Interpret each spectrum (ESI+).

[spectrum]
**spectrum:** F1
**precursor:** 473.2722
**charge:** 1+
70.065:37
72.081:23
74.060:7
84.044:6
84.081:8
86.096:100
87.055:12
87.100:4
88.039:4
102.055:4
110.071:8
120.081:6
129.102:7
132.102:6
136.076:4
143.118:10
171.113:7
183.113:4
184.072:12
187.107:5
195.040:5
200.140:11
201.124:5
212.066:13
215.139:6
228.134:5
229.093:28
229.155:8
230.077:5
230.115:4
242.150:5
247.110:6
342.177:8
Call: C20H37N6O7+; most likely C20H36N6O7 as [M+H]+. No structure assigned. Retention time: 129 s.
Fragment ions: m/z 70.065 C4H8N+; m/z 72.081 C4H10N+; m/z 74.060 C3H8NO+; m/z 84.044 C4H6NO+; m/z 84.081 C5H10N+; m/z 86.096 C5H12N+; m/z 87.055 C3H7N2O+; m/z 88.039 C3H6NO2+; m/z 102.055 C4H8NO2+; m/z 110.071 C5H8N3+; m/z 132.102 C6H14NO2+; m/z 143.118 C7H15N2O+; m/z 171.113 C8H15N2O2+; m/z 183.113 C9H15N2O2+; m/z 184.072 C7H10N3O3+; m/z 187.107 C8H15N2O3+; m/z 195.040 C8H7N2O4+; m/z 200.140 C9H18N3O2+; m/z 201.124 C9H17N2O3+; m/z 212.066 C8H10N3O4+; m/z 215.139 C10H19N2O3+; m/z 228.134 C10H18N3O3+; m/z 229.093 C8H13N4O4+; m/z 229.155 C11H21N2O3+; m/z 230.077 C8H12N3O5+; m/z 242.150 C11H20N3O3+; m/z 342.177 C14H24N5O5+

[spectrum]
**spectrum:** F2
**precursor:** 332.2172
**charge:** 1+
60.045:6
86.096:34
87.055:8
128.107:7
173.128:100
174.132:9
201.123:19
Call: Tentatively Ser-Ile-Leu, CCC(C)C(NC(=O)C(N)CO)C(=O)NC(CC(C)C)C(=O)O or a related isomer (C15H29N3O5, [M+H]+). Class: Carboxylic acids and derivatives. Retention time: 129 s.
Candidates for C15H29N3O5 [M+H]+, with the chance of each: Ser-Ile-Ile, CCC(C)C(NC(=O)C(NC(=O)C(N)CO)C(C)CC)C(=O)O: 0.16; Ser-Ile-Leu, CCC(C)C(NC(=O)C(N)CO)C(=O)NC(CC(C)C)C(=O)O: 0.10; Ser-Leu-Leu, CC(C)CC(NC(=O)C(CC(C)C)NC(=O)C(N)CO)C(=O)O: 0.04; Ser-Leu-Ile, CCC(C)C(NC(=O)C(CC(C)C)NC(=O)C(N)CO)C(=O)O: 0.04; other: 0.66
Fragment ions: m/z 60.045 C2H6NO+; m/z 86.096 C5H12N+; m/z 87.055 C3H7N2O+; m/z 128.107 C7H14NO+; m/z 173.128 C8H17N2O2+; m/z 201.123 C9H17N2O3+

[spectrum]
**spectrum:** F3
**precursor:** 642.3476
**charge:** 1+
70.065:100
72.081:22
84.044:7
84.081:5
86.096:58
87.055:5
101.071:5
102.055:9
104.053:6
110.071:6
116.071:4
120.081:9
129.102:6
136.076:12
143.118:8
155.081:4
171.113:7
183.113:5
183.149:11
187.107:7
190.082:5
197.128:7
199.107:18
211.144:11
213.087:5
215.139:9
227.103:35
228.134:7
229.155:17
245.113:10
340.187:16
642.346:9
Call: By mass alone: 102.055 C4H8NO2+, 101.071 C4H9N2O+, 86.096 C5H12N+, 84.081 C5H10N+, 84.044 C4H6NO+, 72.081 C4H10N+, 70.065 C4H8N+. Retention time: 130 s.

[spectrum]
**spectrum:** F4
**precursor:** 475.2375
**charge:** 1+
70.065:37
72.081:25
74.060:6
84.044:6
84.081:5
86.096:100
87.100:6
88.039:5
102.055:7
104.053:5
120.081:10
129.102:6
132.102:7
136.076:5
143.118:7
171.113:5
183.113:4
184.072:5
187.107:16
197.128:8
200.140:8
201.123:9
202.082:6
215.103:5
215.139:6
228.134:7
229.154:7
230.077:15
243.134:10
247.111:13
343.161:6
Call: C20H35N4O9+; most likely C20H34N4O9 as [M+H]+. No structure assigned. Retention time: 130 s.
Fragment ions: m/z 70.065 C4H8N+; m/z 72.081 C4H10N+; m/z 74.060 C3H8NO+; m/z 84.044 C4H6NO+; m/z 84.081 C5H10N+; m/z 86.096 C5H12N+; m/z 88.039 C3H6NO2+; m/z 102.055 C4H8NO2+; m/z 132.102 C6H14NO2+; m/z 143.118 C7H15N2O+; m/z 171.113 C8H15N2O2+; m/z 183.113 C9H15N2O2+; m/z 184.072 C7H10N3O3+; m/z 187.107 C8H15N2O3+; m/z 197.128 C10H17N2O2+; m/z 200.140 C9H18N3O2+; m/z 201.123 C9H17N2O3+; m/z 202.082 C7H12N3O4+; m/z 215.103 C9H15N2O4+; m/z 215.139 C10H19N2O3+; m/z 228.134 C10H18N3O3+; m/z 229.154 C11H21N2O3+; m/z 230.077 C8H12N3O5+; m/z 243.134 C11H19N2O4+; m/z 343.161 C14H23N4O6+

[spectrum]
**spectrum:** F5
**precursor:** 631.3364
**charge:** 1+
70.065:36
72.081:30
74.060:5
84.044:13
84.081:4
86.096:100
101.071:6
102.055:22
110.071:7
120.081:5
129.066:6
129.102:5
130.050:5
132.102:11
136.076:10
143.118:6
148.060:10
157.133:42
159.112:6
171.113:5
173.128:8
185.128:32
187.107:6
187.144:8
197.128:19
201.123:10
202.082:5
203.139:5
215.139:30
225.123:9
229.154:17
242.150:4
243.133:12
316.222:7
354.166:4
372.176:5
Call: Best ion formula, uncertain: C26H47N8O10+. This scan alone may not settle the call. Retention time: 130 s.
Fragment ions: m/z 70.065 C4H8N+; m/z 72.081 C4H10N+; m/z 74.060 C3H8NO+; m/z 84.044 C4H6NO+; m/z 84.081 C5H10N+; m/z 86.096 C5H12N+; m/z 101.071 C4H9N2O+; m/z 102.055 C4H8NO2+; m/z 110.071 C5H8N3+; m/z 129.066 C5H9N2O2+; m/z 130.050 C5H8NO3+; m/z 132.102 C6H14NO2+; m/z 143.118 C7H15N2O+; m/z 148.060 C5H10NO4+; m/z 157.133 C8H17N2O+; m/z 159.112 C7H15N2O2+; m/z 171.113 C8H15N2O2+; m/z 173.128 C8H17N2O2+; m/z 185.128 C9H17N2O2+; m/z 187.107 C8H15N2O3+; m/z 187.144 C9H19N2O2+; m/z 197.128 C10H17N2O2+; m/z 201.123 C9H17N2O3+; m/z 202.082 C7H12N3O4+; m/z 203.139 C9H19N2O3+; m/z 215.139 C10H19N2O3+; m/z 225.123 C11H17N2O3+; m/z 229.154 C11H21N2O3+; m/z 242.150 C11H20N3O3+; m/z 243.133 C11H19N2O4+; m/z 316.222 C15H30N3O4+; m/z 354.166 C16H24N3O6+; m/z 372.176 C16H26N3O7+

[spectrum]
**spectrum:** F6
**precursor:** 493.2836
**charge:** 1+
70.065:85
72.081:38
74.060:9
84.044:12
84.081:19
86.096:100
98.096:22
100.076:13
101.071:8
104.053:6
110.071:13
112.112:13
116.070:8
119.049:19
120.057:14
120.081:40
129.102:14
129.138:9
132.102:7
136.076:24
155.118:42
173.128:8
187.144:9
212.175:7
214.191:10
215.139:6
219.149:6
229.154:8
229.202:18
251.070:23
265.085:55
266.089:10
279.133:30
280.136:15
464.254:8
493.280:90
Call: Best ion formula, uncertain: C28H37N4O4+. Retention time: 130 s.
Candidates for C28H36N4O4 [M+H]+, with the chance of each: O=C1C2c3cc(ccc3OC2c2ccc(O)cc2)C2CC(O)=NCCCN1CCCCNCCCN2: 0.21; other: 0.79
Fragment ions: m/z 70.065 C4H8N+; m/z 72.081 C4H10N+; m/z 74.060 C3H8NO+; m/z 84.044 C4H6NO+; m/z 84.081 C5H10N+; m/z 86.096 C5H12N+; m/z 98.096 C6H12N+; m/z 100.076 C5H10NO+; m/z 101.071 C4H9N2O+; m/z 110.071 C5H8N3+; m/z 112.112 C7H14N+; m/z 116.070 C5H10NO2+; m/z 119.049 C8H7O+; m/z 120.057 C8H8O+•; m/z 129.138 C7H17N2+; m/z 132.102 C6H14NO2+; m/z 155.118 C8H15N2O+; m/z 173.128 C8H17N2O2+; m/z 187.144 C9H19N2O2+; m/z 212.175 C11H22N3O+; m/z 214.191 C11H24N3O+; m/z 215.139 C10H19N2O3+; m/z 219.149 C13H19N2O+; m/z 229.154 C11H21N2O3+; m/z 229.202 C11H25N4O+; m/z 251.070 C16H11O3+; m/z 265.085 C17H13O3+; m/z 279.133 C14H19N2O4+; m/z 464.254 C27H34N3O4+ (loss of CH3N); m/z 493.280 precursor

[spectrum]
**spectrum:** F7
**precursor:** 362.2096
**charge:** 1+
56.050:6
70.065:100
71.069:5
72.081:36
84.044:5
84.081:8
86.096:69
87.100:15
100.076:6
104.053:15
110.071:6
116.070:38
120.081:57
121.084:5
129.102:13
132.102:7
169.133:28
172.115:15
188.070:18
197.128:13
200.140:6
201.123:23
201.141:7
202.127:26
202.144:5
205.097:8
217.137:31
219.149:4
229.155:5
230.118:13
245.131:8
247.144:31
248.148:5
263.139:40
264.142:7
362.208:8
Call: C19H28N3O4+; most likely C19H27N3O4 as [M+H]+. No structure assigned. Retention time: 131 s.
Candidates for C19H27N3O4 [M+H]+, with the chance of each: Pro-Phe-Val, CC(C)C(NC(=O)C(Cc1ccccc1)NC(=O)C1CCCN1)C(=O)O: 0.09; Phe-Pro-Val, CC(C)C(NC(=O)C1CCCN1C(=O)C(N)Cc1ccccc1)C(=O)O: 0.03; other: 0.88
Fragment ions: m/z 56.050 C3H6N+; m/z 70.065 C4H8N+; m/z 72.081 C4H10N+; m/z 84.044 C4H6NO+; m/z 84.081 C5H10N+; m/z 86.096 C5H12N+; m/z 100.076 C5H10NO+; m/z 110.071 C5H8N3+; m/z 116.070 C5H10NO2+; m/z 132.102 C6H14NO2+; m/z 169.133 C9H17N2O+; m/z 188.070 C11H10NO2+; m/z 197.128 C10H17N2O2+; m/z 200.140 C9H18N3O2+; m/z 201.123 C9H17N2O3+; m/z 202.144 C10H20NO3+; m/z 205.097 C11H13N2O2+; m/z 219.149 C13H19N2O+; m/z 229.155 C11H21N2O3+; m/z 230.118 C14H16NO2+; m/z 247.144 C14H19N2O2+; m/z 263.139 C14H19N2O3+ (loss of C5H9NO); m/z 362.208 precursor

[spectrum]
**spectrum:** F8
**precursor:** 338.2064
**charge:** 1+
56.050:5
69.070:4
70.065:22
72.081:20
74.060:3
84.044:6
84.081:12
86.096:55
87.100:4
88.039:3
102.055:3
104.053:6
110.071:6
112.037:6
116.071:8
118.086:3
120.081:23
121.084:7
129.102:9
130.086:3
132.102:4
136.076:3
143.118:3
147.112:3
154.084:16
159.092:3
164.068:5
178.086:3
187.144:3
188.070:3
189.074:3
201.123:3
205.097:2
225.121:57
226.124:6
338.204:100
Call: C15H29N3NaO4+; most likely C15H29N3O4 as [M+Na]+. No structure assigned. This scan alone may not settle the call. Retention time: 131 s.
Fragment ions: m/z 56.050 C3H6N+; m/z 69.070 C5H9+; m/z 70.065 C4H8N+; m/z 72.081 C4H10N+; m/z 74.060 C3H8NO+; m/z 84.044 C4H6NO+; m/z 84.081 C5H10N+; m/z 86.096 C5H12N+; m/z 88.039 C3H6NO2+; m/z 102.055 C4H8NO2+; m/z 110.071 C5H8N3+; m/z 112.037 C3H7NNaO2+; m/z 116.071 C5H10NO2+; m/z 118.086 C5H12NO2+; m/z 130.086 C6H12NO2+; m/z 132.102 C6H14NO2+; m/z 143.118 C7H15N2O+; m/z 147.112 C6H15N2O2+; m/z 154.084 C6H13NNaO2+; m/z 159.092 C10H11N2+; m/z 164.068 C7H11NNaO2+; m/z 178.086 C10H12NO2+; m/z 187.144 C9H19N2O2+; m/z 201.123 C9H17N2O3+; m/z 225.121 C9H18N2NaO3+; m/z 338.204 precursor

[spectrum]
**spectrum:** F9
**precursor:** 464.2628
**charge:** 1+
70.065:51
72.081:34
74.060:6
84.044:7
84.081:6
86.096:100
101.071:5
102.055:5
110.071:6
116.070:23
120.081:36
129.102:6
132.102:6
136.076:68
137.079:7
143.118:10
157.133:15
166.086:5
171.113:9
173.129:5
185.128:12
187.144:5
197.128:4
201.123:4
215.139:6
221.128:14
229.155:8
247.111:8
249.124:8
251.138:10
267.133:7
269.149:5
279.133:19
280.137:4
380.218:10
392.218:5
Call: By mass alone: 116.070 C5H10NO2+, 102.055 C4H8NO2+, 86.096 C5H12N+, 84.081 C5H10N+, 84.044 C4H6NO+, 74.060 C3H8NO+, 72.081 C4H10N+, 70.065 C4H8N+. Retention time: 131 s.

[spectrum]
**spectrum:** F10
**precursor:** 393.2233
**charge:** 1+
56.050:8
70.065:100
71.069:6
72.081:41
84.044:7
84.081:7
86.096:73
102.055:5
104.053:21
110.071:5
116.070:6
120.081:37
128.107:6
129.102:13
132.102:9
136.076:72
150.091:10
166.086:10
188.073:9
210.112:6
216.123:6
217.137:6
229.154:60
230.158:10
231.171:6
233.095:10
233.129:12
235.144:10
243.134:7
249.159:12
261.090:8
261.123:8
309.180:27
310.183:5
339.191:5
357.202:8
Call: Best ion formula, uncertain: C17H33N2O8+. This scan alone may not settle the call. Retention time: 132 s.
Fragment ions: m/z 56.050 C3H6N+; m/z 70.065 C4H8N+; m/z 72.081 C4H10N+; m/z 84.044 C4H6NO+; m/z 84.081 C5H10N+; m/z 86.096 C5H12N+; m/z 102.055 C4H8NO2+; m/z 116.070 C5H10NO2+; m/z 128.107 C7H14NO+; m/z 132.102 C6H14NO2+; m/z 150.091 C9H12NO+; m/z 166.086 C9H12NO2+; m/z 210.112 C11H16NO3+; m/z 216.123 C10H18NO4+; m/z 229.154 C11H21N2O3+; m/z 231.171 C11H23N2O3+; m/z 243.134 C11H19N2O4+; m/z 249.159 C14H21N2O2+; m/z 261.123 C14H17N2O3+; m/z 309.180 C16H25N2O4+ (loss of CH8O4); m/z 339.191 C17H27N2O5+ (loss of 3 H2O); m/z 357.202 C17H29N2O6+ (loss of 2 H2O)

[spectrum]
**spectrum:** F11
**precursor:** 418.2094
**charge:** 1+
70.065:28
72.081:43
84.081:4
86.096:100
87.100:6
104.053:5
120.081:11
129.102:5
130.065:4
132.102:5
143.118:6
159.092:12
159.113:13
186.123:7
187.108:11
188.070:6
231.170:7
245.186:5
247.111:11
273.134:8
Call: Likely CC(C)C(NC(=O)C(Cc1c[nH]c2ccccc12)NC(=O)C(N)CC(N)=O)C(=O)O or a close isomer (C20H27N5O5, [M+H]+). Retention time: 132 s.
Candidates for C20H27N5O5 [M+H]+, with the chance of each: CC(C)C(NC(=O)C(Cc1c[nH]c2ccccc12)NC(=O)C(N)CC(N)=O)C(=O)O: 0.71; other: 0.29
Fragment ions: m/z 70.065 C4H8N+; m/z 72.081 C4H10N+; m/z 84.081 C5H10N+; m/z 86.096 C5H12N+; m/z 130.065 C9H8N+; m/z 132.102 C6H14NO2+; m/z 143.118 C7H15N2O+; m/z 159.092 C10H11N2+; m/z 159.113 C7H15N2O2+; m/z 186.123 C8H16N3O2+; m/z 187.108 C8H15N2O3+; m/z 188.070 C11H10NO2+; m/z 231.170 C11H23N2O3+; m/z 273.134 C14H17N4O2+

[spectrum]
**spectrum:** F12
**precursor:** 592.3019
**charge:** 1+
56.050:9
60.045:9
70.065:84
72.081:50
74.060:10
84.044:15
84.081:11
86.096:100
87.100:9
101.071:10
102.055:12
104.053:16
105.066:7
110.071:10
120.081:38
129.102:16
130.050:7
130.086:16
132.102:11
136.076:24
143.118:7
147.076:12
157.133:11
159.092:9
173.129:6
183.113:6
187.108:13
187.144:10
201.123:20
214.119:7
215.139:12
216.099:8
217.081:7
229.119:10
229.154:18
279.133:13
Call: By mass alone: 159.092 C10H11N2+, 147.076 C5H11N2O3+, 130.050 C5H8NO3+, 105.066 C3H9N2O2+, 102.055 C4H8NO2+, 101.071 C4H9N2O+, 86.096 C5H12N+, 84.081 C5H10N+, 84.044 C4H6NO+, 74.060 C3H8NO+, 72.081 C4H10N+, 70.065 C4H8N+, 60.045 C2H6NO+, 56.050 C3H6N+. Retention time: 133 s.

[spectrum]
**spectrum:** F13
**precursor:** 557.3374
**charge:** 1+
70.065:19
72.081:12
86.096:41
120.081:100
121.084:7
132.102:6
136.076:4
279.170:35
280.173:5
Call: By mass alone: 86.096 C5H12N+, 72.081 C4H10N+, 70.065 C4H8N+. Retention time: 133 s.

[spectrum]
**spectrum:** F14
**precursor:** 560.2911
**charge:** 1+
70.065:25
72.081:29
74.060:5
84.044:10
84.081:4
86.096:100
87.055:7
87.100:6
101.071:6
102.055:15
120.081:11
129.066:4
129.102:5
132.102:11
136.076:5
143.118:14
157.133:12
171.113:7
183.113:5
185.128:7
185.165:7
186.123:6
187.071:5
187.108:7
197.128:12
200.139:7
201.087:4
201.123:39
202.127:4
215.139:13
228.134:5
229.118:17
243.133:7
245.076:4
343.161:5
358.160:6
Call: Best ion formula, uncertain: C24H42N5O10+. This scan alone may not settle the call. Retention time: 133 s.
Fragment ions: m/z 70.065 C4H8N+; m/z 72.081 C4H10N+; m/z 74.060 C3H8NO+; m/z 84.044 C4H6NO+; m/z 84.081 C5H10N+; m/z 86.096 C5H12N+; m/z 87.055 C3H7N2O+; m/z 101.071 C4H9N2O+; m/z 102.055 C4H8NO2+; m/z 129.066 C5H9N2O2+; m/z 132.102 C6H14NO2+; m/z 143.118 C7H15N2O+; m/z 157.133 C8H17N2O+; m/z 171.113 C8H15N2O2+; m/z 183.113 C9H15N2O2+; m/z 185.128 C9H17N2O2+; m/z 185.165 C10H21N2O+; m/z 186.123 C8H16N3O2+; m/z 187.071 C7H11N2O4+; m/z 187.108 C8H15N2O3+; m/z 197.128 C10H17N2O2+; m/z 200.139 C9H18N3O2+; m/z 201.087 C8H13N2O4+; m/z 201.123 C9H17N2O3+; m/z 215.139 C10H19N2O3+; m/z 228.134 C10H18N3O3+; m/z 229.118 C10H17N2O4+; m/z 243.133 C11H19N2O4+; m/z 245.076 C9H13N2O6+; m/z 358.160 C15H24N3O7+

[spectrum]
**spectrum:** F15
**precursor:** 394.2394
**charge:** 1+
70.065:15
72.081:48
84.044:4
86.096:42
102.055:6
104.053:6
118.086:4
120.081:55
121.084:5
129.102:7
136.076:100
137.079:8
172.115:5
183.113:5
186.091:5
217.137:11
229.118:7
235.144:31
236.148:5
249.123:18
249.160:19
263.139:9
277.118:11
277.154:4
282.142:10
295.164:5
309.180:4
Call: By mass alone: 102.055 C4H8NO2+, 86.096 C5H12N+, 72.081 C4H10N+, 70.065 C4H8N+. Retention time: 134 s.

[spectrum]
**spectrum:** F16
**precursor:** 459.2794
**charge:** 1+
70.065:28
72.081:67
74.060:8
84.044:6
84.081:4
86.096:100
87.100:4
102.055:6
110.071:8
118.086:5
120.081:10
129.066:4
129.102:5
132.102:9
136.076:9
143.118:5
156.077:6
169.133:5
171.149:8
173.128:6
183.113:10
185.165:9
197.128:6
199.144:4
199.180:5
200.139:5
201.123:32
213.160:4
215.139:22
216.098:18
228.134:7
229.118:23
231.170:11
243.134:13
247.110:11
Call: Best ion formula, uncertain: C21H39N4O7+. Retention time: 134 s.
Fragment ions: m/z 70.065 C4H8N+; m/z 72.081 C4H10N+; m/z 74.060 C3H8NO+; m/z 84.044 C4H6NO+; m/z 84.081 C5H10N+; m/z 86.096 C5H12N+; m/z 102.055 C4H8NO2+; m/z 110.071 C5H8N3+; m/z 118.086 C5H12NO2+; m/z 129.066 C5H9N2O2+; m/z 132.102 C6H14NO2+; m/z 143.118 C7H15N2O+; m/z 156.077 C6H10N3O2+; m/z 169.133 C9H17N2O+; m/z 171.149 C9H19N2O+; m/z 173.128 C8H17N2O2+; m/z 183.113 C9H15N2O2+; m/z 185.165 C10H21N2O+; m/z 197.128 C10H17N2O2+; m/z 199.144 C10H19N2O2+; m/z 199.180 C11H23N2O+; m/z 200.139 C9H18N3O2+; m/z 201.123 C9H17N2O3+; m/z 213.160 C11H21N2O2+; m/z 215.139 C10H19N2O3+; m/z 216.098 C8H14N3O4+; m/z 228.134 C10H18N3O3+; m/z 229.118 C10H17N2O4+; m/z 231.170 C11H23N2O3+; m/z 243.134 C11H19N2O4+; m/z 247.110 C16H13N3+•

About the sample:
Source: Mus musculus
Acquired on: Q Exactive
Strain: C57BL/6N
Material: feces
Method: C18 UHPLC, Q Exactive, positive mode
Study: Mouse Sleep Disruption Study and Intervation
Tags: Sleep Disruption
